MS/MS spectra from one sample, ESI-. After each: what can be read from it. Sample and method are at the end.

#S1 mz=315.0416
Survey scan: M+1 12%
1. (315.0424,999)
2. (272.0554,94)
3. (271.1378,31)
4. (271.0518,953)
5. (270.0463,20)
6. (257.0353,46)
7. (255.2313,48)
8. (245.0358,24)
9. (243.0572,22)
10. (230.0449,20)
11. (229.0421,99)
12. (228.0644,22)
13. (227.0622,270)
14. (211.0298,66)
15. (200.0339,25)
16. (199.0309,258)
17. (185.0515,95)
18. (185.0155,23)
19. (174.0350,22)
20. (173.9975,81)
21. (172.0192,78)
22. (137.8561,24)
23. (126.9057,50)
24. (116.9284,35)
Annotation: Losses from the precursor: CO2 to 271.0518. Candidate ion formulas, none certain: C10H11N4O6S- 0.33. RT = 316 s

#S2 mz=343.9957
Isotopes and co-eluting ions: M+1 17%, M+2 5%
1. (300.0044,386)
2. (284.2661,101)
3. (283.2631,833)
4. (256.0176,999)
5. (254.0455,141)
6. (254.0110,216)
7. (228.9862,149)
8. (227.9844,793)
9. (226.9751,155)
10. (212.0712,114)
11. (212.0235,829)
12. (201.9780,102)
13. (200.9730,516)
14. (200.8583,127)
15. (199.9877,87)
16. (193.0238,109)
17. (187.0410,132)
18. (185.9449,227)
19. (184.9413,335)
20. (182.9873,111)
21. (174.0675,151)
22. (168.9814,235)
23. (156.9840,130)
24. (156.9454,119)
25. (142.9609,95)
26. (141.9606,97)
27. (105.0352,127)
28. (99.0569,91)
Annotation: Losses from the precursor: CO2 to 300.0044. RT = 317 s

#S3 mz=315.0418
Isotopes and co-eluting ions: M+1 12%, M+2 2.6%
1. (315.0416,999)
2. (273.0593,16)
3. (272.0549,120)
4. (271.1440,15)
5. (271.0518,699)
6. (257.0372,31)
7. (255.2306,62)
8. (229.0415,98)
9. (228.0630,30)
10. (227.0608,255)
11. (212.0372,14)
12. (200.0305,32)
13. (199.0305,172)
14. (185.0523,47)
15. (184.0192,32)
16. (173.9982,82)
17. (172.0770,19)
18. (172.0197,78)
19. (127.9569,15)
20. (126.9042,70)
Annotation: Losses from the precursor: CO2 to 271.0518, C3H2O3 to 229.0415. Candidate ion formulas, none certain: C10H11N4O6S- 0.64. If right, neutral C10H12N4O6S, [M-H]-. Assuming C10H11N4O6S-: main product ions: 271.0518 C9H11N4O4S-, 227.0608 C8H11N4O2S-, 200.0305 C6H6N3O5-, 199.0305 C6H7N4O2S-, 184.0192 C6H6N3O2S-, 173.9982 C4H4N3O3S-, 172.0197 C5H6N3O2S-. RT = 317 s

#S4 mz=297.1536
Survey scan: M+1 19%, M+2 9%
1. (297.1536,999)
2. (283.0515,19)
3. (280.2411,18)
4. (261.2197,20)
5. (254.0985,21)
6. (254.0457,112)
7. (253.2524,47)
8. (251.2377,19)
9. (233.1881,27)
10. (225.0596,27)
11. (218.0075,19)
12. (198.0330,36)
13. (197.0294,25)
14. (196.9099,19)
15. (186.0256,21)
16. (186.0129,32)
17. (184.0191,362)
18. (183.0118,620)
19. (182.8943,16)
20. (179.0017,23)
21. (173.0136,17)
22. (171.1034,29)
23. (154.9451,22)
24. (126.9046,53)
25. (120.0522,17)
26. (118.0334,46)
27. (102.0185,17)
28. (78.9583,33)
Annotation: C16H25O3S-; most likely C16H26O3S as [M-H]-. No structure assigned. Likely class: Benzene and substituted derivatives. (p = 0.90). RT = 318 s.
Chance of each structure for C16H26O3S [M-H]-: 4-decan-2-ylbenzenesulfonic acid, CCCCCCCCC(C)c1ccc(S(=O)(=O)O)cc1 (23%) | 4-decan-3-ylbenzenesulfonic acid, CCCCCCCC(CC)c1ccc(S(=O)(=O)O)cc1 (6%) | C10-LAS, CCCCCCC(CCC)c1ccc(S(=O)(=O)O)cc1 (4%) | 4-decan-5-ylbenzenesulfonic acid, CCCCCC(CCCC)c1ccc(S(=O)(=O)O)cc1 (4%) | none of these (63%)
Peak formulas, by exact mass: 297.1536 = C16H25O3S- (precursor) | 225.0596 = C11H13O3S- (loss of C5H12) | 183.0118 = C8H7O3S- | 171.1034 = C9H15O3-

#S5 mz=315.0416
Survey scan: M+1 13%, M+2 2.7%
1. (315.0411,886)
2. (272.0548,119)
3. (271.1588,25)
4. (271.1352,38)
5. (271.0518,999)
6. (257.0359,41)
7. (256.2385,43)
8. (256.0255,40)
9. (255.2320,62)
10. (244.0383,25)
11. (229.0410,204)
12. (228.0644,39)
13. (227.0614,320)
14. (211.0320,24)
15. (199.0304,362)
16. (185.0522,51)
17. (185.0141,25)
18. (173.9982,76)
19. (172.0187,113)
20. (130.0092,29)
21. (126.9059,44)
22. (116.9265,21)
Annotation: Losses from the precursor: CO2 to 271.0518, C3H2O3 to 229.0410. Candidate ion formulas, none certain: C10H11N4O6S- 0.67. If right, neutral C10H12N4O6S, [M-H]-. Assuming C10H11N4O6S-: main product ions: 271.0518 C9H11N4O4S-, 257.0359 C8H9N4O4S-, 229.0410 C7H9N4O3S-, 227.0614 C8H11N4O2S-, 199.0304 C6H7N4O2S-, 173.9982 C4H4N3O3S-, 172.0187 C5H6N3O2S-. RT = 319 s

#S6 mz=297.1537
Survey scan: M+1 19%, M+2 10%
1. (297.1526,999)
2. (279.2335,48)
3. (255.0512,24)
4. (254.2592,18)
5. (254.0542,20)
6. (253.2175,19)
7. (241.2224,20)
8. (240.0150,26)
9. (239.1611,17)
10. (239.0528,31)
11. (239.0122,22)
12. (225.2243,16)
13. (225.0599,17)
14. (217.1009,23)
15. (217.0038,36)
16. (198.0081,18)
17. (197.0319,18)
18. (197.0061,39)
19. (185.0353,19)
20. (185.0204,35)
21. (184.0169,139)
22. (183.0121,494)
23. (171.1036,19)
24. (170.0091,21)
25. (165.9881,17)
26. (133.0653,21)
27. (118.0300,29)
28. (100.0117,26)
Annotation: C16H25O3S-; most likely C16H26O3S as [M-H]-. No structure assigned. Likely class: Benzene and substituted derivatives. (p = 0.78). RT = 319 s.
Chance of each structure for C16H26O3S [M-H]-: 4-decylbenzenesulfonic acid, CCCCCCCCCCc1ccc(S(=O)(=O)O)cc1 (39%) | none of these (61%)
Peak formulas, by exact mass: 297.1526 = C16H25O3S- (precursor) | 183.0121 = C8H7O3S- | 133.0653 = C9H9O-

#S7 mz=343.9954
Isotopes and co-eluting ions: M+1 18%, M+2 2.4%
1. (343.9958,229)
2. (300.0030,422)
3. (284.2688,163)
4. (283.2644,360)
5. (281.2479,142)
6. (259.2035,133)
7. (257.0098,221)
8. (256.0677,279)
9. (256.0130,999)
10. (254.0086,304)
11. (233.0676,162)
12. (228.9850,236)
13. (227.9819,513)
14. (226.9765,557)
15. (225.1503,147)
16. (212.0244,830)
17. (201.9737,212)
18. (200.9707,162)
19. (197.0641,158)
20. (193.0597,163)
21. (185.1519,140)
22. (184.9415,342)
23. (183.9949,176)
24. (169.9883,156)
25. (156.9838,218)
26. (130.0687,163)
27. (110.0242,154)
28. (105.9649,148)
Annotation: Losses from the precursor: CO2 to 300.0030. RT = 320 s

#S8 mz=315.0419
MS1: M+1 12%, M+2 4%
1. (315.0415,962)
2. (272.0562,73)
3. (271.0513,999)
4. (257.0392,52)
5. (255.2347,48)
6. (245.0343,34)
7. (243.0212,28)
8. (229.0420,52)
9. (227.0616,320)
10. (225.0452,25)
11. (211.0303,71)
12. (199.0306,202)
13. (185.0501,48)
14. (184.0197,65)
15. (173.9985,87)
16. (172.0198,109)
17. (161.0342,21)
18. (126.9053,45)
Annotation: Losses from the precursor: CO2 to 271.0513. Candidate ion formulas, none certain: C10H11N4O6S- 0.70. If right, neutral C10H12N4O6S, [M-H]-. Assuming C10H11N4O6S-: fragments: 271.0513 C9H11N4O4S-, 227.0616 C8H11N4O2S-, 199.0306 C6H7N4O2S-, 185.0501 C6H9N4OS-, 184.0197 C6H6N3O2S-, 173.9985 C4H4N3O3S-, 172.0198 C5H6N3O2S-. RT = 320 s

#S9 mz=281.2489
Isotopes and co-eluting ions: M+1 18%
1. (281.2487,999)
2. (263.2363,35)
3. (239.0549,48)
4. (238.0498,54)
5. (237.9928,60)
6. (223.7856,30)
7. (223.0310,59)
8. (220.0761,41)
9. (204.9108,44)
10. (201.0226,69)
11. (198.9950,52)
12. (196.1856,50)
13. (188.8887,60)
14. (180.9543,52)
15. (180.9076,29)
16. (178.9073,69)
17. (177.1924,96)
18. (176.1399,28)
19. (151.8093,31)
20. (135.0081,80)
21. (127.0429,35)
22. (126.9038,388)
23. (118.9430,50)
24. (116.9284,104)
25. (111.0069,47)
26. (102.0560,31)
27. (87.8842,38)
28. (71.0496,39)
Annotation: Not annotated. RT = 321 s

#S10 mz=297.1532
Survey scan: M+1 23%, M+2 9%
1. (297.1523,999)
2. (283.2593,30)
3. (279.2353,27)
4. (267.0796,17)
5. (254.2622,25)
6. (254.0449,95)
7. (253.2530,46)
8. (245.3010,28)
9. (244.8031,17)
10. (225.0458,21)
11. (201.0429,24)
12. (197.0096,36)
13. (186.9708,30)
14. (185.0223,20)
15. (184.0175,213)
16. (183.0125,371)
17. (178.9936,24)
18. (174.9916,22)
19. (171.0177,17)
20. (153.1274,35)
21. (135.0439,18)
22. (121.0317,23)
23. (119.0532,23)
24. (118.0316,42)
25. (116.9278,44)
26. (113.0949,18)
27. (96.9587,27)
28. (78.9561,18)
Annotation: Ion formula probably C16H25O3S-. This scan alone may not settle the call. RT = 321 s

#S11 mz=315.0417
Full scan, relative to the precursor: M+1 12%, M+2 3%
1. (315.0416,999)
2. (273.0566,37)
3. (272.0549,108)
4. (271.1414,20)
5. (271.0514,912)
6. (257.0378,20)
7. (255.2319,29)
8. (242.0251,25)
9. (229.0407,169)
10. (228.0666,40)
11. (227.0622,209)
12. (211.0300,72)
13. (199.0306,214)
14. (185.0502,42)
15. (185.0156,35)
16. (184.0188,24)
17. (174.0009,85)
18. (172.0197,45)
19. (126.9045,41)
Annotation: Losses from the precursor: CO2 to 271.0514, C3H2O3 to 229.0407. Candidate ion formulas, none certain: C10H11N4O6S- 0.70. If right, neutral C10H12N4O6S, [M-H]-. Assuming C10H11N4O6S-: peaks explained: 271.0514 C9H11N4O4S-, 229.0407 C7H9N4O3S-, 227.0622 C8H11N4O2S-, 199.0306 C6H7N4O2S-, 185.0502 C6H9N4OS-, 172.0197 C5H6N3O2S-. RT = 322 s

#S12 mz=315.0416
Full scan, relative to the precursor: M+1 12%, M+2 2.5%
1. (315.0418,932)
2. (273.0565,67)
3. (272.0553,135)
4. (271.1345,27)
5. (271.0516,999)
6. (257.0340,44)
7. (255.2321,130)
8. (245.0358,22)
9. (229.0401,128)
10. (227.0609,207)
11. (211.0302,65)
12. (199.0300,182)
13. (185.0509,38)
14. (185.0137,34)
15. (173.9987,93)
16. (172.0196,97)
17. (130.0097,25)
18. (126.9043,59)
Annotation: Losses from the precursor: CO2 to 271.0516, C3H2O3 to 229.0401. Candidate ion formulas, none certain: C10H11N4O6S- 0.42. RT = 323 s

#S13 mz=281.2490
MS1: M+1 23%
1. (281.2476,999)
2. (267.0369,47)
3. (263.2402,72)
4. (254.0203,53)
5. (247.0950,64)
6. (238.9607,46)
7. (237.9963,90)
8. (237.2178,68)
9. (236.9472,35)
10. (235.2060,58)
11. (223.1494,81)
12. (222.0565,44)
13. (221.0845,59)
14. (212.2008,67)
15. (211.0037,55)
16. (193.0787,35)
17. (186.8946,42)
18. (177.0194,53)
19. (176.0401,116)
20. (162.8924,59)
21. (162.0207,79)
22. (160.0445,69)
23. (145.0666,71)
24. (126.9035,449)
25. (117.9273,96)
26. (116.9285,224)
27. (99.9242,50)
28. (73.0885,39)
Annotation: Losses from the precursor: C2H6O to 235.2060. RT = 324 s

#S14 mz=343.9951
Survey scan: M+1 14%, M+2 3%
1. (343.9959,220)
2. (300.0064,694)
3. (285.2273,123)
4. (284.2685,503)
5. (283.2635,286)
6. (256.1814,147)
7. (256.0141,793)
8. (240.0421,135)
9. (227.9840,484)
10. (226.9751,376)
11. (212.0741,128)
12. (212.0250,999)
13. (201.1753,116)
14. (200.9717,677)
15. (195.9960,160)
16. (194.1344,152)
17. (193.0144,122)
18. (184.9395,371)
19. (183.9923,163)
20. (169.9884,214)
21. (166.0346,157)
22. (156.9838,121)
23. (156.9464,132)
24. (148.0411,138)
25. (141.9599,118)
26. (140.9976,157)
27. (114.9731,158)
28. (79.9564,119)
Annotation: No confident match or formula. RT = 325 s

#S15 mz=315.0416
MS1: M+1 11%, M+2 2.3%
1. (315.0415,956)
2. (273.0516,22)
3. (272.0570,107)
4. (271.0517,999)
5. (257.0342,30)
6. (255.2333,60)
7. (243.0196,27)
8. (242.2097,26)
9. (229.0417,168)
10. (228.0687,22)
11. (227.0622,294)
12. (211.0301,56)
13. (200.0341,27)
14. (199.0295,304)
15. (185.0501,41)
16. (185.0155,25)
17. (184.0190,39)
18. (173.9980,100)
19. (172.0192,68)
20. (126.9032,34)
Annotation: Losses from the precursor: CO2 to 271.0517, C3H2O3 to 229.0417. Candidate ion formulas, none certain: C10H11N4O6S- 0.62. If right, neutral C10H12N4O6S, [M-H]-. Assuming C10H11N4O6S-: fragments: 271.0517 C9H11N4O4S-, 227.0622 C8H11N4O2S-, 185.0501 C6H9N4OS-, 173.9980 C4H4N3O3S-, 172.0192 C5H6N3O2S-. RT = 325 s
